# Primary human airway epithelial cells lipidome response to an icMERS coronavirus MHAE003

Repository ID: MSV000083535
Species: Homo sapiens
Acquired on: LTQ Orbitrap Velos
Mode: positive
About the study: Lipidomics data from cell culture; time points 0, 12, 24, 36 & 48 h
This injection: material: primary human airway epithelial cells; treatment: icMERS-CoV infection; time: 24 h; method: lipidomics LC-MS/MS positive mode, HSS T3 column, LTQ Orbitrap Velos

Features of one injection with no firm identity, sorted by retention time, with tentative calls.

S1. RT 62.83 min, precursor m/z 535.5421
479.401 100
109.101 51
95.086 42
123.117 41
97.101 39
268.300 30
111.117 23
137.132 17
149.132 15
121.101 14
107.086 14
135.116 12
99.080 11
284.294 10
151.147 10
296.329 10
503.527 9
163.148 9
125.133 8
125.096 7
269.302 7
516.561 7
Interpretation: Ion formula probably C36H71O2+. Another ion of the same compound would help confirm this. Estimated probability 0.60.
Peak assignments: 95.086 C7H11+ | 97.101 C7H13+ | 99.080 C6H11O+ | 107.086 C8H11+ | 109.101 C8H13+ | 111.117 C8H15+ | 121.101 C9H13+ | 123.117 C9H15+ | 125.096 C8H13O+ | 125.133 C9H17+ | 135.116 C10H15+ | 137.132 C10H17+ | 149.132 C11H17+ | 151.147 C11H19+ | 163.148 C12H19+

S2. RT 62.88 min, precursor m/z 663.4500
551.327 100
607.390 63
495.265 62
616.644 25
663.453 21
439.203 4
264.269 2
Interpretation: [M+H]+ of C42H63O4P, probably Tris(2,4-di-tert-butylphenyl)phosphate, CC(C)(C)c1ccc(OP(=O)(Oc2ccc(C(C)(C)C)cc2C(C)(C)C)Oc2ccc(C(C)(C)C)cc2C(C)(C)C)c(C(C)(C)C)c1. Class: Organic phosphoric acids and derivatives. Estimated probability 0.78.
Peak assignments: 495.265 C30H40O4P+ (loss of C12H24) | 551.327 C34H48O4P+ (loss of C8H16) | 607.390 C38H56O4P+ (loss of C4H8) | 663.453 C42H64O4P+ precursor
Chance of each structure for C42H63O4P [M+H]+: Tris(2,4-di-tert-butylphenyl)phosphate, CC(C)(C)c1ccc(OP(=O)(Oc2ccc(C(C)(C)C)cc2C(C)(C)C)Oc2ccc(C(C)(C)C)cc2C(C)(C)C)c(C(C)(C)C)c1 0.78 | tris(3,5-ditert-butylphenyl) phosphate, CC(C)(C)c1cc(OP(=O)(Oc2cc(C(C)(C)C)cc(C(C)(C)C)c2)Oc2cc(C(C)(C)C)cc(C(C)(C)C)c2)cc(C(C)(C)C)c1 0.04 | other 0.18

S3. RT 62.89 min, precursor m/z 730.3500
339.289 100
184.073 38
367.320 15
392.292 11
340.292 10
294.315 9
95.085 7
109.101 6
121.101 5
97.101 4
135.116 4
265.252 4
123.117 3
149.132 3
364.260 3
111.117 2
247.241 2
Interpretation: Low-mass fragments fit 121.101 C9H13+, 109.101 C8H13+, 95.085 C7H11+. No confident formula. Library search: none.

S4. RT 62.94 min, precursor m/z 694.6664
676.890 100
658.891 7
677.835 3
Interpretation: Ion formula C44H88NO4+; adduct and structure open. A better scan would help confirm this. Some main peaks are unassigned, so the spectrum may be mixed.

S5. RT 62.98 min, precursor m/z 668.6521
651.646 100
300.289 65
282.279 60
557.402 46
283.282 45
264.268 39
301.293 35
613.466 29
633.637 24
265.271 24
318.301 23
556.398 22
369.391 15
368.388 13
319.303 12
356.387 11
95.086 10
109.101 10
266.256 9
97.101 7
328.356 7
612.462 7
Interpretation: Ion formula C42H86NO4+; adduct and structure open.

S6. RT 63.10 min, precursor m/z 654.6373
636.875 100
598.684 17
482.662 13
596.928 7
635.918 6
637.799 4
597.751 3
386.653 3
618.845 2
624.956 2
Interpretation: Ion formula probably C41H84NO4+. A better scan would help confirm this. Some main peaks are unassigned, so the spectrum may be mixed.

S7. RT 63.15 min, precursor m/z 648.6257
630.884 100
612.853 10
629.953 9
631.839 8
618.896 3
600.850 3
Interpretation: Ion formula C42H82NO3+; adduct and structure open. A better scan would help confirm this.

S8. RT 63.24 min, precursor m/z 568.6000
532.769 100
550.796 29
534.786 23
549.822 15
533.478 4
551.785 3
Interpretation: Likely inorganic or metal-containing ion. Estimated probability 0.80.
